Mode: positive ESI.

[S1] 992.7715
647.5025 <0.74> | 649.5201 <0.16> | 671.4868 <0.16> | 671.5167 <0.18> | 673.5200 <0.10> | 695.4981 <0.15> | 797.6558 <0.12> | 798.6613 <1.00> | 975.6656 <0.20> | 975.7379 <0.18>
Best ion formula, uncertain: C65H102NO6+. A better scan would help confirm this. Confidence 0.79. Retention time: 9.9 min.
Peak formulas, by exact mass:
- m/z 647.5025 C43H67O4+
- m/z 649.5201 C43H69O4+
- m/z 671.5167 C49H67O+
- m/z 673.5200 C45H69O4+
- m/z 797.6558 C58H85O+
- m/z 975.7379 C65H99O6+ loss of NH3

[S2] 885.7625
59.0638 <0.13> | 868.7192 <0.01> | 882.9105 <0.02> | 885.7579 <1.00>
Best ion formula, uncertain: C55H101N2O6+. This ion alone may not settle the call. Retention time: 10.0 min.

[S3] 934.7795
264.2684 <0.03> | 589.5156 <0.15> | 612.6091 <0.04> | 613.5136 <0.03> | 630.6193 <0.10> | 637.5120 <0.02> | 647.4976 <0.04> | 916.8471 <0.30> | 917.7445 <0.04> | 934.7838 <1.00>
Best ion formula, uncertain: C60H104NO6+. A better scan would help confirm this. Retention time: 10.3 min.

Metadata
Organism or sample type: Homo sapiens
Method: positive mode
Clinical group: stopped therapy within 6 months due to arthralgia
Treatment: aromatase inhibitor therapy
Material: serum
Time: 3 months
Dataset: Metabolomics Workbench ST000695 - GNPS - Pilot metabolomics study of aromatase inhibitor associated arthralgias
